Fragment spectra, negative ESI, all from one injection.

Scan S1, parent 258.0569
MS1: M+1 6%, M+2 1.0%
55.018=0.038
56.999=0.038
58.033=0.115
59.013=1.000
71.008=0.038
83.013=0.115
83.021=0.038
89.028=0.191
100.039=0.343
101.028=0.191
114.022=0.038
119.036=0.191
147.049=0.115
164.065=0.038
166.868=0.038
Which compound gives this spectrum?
Best ion formula, uncertain: C8H15ClNO6-. What was isolated is the M+2 isotope of that ion. (p = 0.70). Retention 4.1 min.

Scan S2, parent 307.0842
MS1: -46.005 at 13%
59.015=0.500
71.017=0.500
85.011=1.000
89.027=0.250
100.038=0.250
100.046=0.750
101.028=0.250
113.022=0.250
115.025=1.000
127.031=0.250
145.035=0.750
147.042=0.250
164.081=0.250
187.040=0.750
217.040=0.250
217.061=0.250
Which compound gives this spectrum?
Best ion formula, uncertain: C12H19O7S-. The call may need more than this one scan. Retention 4.1 min.

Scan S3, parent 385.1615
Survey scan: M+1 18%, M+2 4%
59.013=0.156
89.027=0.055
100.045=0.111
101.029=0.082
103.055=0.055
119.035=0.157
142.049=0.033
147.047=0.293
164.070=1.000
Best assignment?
Assigned ions: 164.070 C9H10NO2-, 119.035 C4H7O4-, 103.055 C8H7-, 59.013 C2H3O2-. Best ion formula, uncertain: C17H25N2O8-. (p = 0.59). Retention 4.1 min.

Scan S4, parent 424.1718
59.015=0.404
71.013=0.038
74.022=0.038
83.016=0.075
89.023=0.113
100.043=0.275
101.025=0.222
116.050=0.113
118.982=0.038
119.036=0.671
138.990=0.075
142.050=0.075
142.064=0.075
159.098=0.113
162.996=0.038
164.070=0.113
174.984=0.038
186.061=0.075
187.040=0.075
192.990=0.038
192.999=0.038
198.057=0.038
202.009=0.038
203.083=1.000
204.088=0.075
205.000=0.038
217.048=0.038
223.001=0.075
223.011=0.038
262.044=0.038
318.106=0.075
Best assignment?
Peaks explained: 203.083 C11H11N2O2-, 164.070 C9H10NO2-, 119.036 C4H7O4-, 116.050 C8H6N-, 101.025 C4H5O3-, 59.015 C2H3O2-. Best ion formula, uncertain: C19H26N3O8-. (p = 0.67). Retention 4.1 min.

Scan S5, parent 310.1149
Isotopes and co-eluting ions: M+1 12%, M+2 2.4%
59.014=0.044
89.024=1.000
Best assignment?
Peaks explained: 89.024 C3H5O3-, 59.014 C2H3O2-. Best ion formula, uncertain: C11H20NO9-. (p = 0.70). Retention 4.1 min.

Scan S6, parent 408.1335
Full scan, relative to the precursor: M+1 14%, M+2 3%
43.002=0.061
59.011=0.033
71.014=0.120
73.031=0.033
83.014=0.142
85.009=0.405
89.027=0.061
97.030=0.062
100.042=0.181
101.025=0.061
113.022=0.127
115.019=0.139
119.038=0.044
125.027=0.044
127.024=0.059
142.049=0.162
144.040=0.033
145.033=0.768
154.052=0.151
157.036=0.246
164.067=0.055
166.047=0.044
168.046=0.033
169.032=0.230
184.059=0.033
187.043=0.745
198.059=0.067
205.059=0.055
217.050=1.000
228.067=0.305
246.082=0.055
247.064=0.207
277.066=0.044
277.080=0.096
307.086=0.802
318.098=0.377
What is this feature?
Precursor loses C6H12O6 to 228.067. Small ions: 100.042 C4H6NO2-, 83.014 C4H3O2-, 71.014 C3H3O2-. Retention 4.1 min.

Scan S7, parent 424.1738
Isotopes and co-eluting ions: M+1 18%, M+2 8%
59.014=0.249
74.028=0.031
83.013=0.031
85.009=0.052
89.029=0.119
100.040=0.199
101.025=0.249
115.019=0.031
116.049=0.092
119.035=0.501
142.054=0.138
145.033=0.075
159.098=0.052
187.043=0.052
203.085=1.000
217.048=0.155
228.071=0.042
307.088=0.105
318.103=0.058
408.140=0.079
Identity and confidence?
Fragment formulas: 203.085 C16H11-, 119.035 C4H7O4-, 101.025 C4H5O3-, 59.014 C2H3O2-. Best ion formula, uncertain: C19H26N3O8-. (p = 0.67). Retention 4.1 min.

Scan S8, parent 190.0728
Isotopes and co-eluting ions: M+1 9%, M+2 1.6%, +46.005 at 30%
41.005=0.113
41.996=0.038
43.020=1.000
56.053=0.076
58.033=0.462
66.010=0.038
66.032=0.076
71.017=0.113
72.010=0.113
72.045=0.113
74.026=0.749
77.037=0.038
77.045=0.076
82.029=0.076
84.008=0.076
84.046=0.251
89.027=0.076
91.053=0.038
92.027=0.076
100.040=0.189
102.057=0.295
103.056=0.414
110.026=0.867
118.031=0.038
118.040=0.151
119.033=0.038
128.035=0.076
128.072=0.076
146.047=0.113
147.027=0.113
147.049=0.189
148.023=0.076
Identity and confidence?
Main product ions: 110.026 C5H4NO2-, 102.057 C4H8NO2-, 74.026 C2H4NO2-, 43.020 C2H3O-. C7H12NO5-; most likely C7H13NO5 as [M-H]-. No structure assigned. Class: Carboxylic acids and derivatives. (p = 0.76). Retention 4.1 min.
Chance of each structure for C7H13NO5 [M-H]-: N-lactoylthreonine, CC(O)C(=O)NC(C(=O)O)C(C)O (0.21); other (0.79)

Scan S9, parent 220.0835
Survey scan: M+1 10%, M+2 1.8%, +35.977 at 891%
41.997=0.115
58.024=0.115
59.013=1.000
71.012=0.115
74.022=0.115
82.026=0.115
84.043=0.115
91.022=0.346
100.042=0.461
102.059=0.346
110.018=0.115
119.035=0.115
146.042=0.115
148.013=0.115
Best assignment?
C8H14NO6-; most likely C8H15NO6 as [M-H]-. No structure assigned. A better scan would help confirm this. (p = 0.87). Retention 4.1 min.

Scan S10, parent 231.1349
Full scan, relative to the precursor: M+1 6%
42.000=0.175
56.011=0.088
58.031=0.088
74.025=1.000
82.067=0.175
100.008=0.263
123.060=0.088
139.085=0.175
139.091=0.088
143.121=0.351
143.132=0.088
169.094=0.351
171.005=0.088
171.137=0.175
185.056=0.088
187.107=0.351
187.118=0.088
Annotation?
Fragment formulas: 187.107 C8H15N2O3-, 74.025 C2H4NO2-, 42.000 CNO-. Best ion formula, uncertain: C10H19N2O4-. Class: Carboxylic acids and derivatives. (p = 0.51). Retention 4.1 min.

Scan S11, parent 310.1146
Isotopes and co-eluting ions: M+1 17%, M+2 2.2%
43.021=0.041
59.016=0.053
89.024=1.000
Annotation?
Fragment formulas: 89.024 C3H5O3-, 43.021 C2H3O-. Best ion formula, uncertain: C11H20NO9-. (p = 0.70). Retention 4.1 min.

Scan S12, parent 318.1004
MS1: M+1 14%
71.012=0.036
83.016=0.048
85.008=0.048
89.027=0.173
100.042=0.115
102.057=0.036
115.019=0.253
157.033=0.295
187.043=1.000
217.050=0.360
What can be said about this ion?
Precursor loses C8H13NO5 to 115.019. Small ions: 100.042 C4H6NO2-. Retention 4.1 min.

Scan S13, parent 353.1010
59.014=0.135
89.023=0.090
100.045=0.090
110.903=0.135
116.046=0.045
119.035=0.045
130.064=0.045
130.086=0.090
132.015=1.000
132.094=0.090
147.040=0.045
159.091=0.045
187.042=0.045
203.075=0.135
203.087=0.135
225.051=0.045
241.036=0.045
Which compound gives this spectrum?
Small ions: 89.023 C3H5O3-, 59.014 C2H3O2-. Retention 4.2 min.

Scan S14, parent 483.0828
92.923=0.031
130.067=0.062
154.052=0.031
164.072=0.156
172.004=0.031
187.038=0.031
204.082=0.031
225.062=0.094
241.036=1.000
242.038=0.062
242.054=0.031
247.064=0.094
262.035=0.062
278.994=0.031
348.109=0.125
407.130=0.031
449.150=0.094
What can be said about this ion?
Possibly a dimer of the ion at 241.036. Formula candidates: C18H19N4O10S- (score 0.17, explains 86%). Retention 4.2 min.

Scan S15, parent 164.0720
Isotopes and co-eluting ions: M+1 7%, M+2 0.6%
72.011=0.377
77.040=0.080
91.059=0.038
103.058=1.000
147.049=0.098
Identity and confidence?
The ion is C9H10NO2-. A better scan would help confirm this. Much of the strong signal is not assigned to this ion. Retention 4.2 min.

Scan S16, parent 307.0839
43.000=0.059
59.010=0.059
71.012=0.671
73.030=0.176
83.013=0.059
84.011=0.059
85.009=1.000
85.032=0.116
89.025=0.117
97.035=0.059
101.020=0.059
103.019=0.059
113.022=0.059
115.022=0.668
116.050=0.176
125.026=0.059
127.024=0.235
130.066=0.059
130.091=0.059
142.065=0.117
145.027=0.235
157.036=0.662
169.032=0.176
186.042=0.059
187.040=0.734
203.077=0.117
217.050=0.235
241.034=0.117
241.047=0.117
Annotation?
Best ion formula, uncertain: C12H19O7S-. The call may need more than this one scan. (p = 0.69). Retention 4.2 min.
Chance of each structure for C12H20O7S [M-H]-: 11-sulfooxy-9,10-dihydrojasmonic acid, CC(CCCC1C(=O)CCC1CC(=O)O)OS(=O)(=O)O (0.10); 12-sulfooxy-9,10-dihydrojasmonic acid, O=C(O)CC1CCC(=O)C1CCCCCOS(=O)(=O)O (0.04); other (0.86)

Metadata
Source: Homo sapiens
Mass spectrometer: ABI Sciex 6600 TripleTOF
Preparation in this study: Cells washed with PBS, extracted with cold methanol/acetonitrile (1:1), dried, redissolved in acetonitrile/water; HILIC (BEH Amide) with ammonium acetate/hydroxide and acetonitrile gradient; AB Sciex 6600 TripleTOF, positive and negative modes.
Genotype: circLARP2 knockout
Strain: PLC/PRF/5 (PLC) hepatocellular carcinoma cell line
Material: Cultured cells
Sample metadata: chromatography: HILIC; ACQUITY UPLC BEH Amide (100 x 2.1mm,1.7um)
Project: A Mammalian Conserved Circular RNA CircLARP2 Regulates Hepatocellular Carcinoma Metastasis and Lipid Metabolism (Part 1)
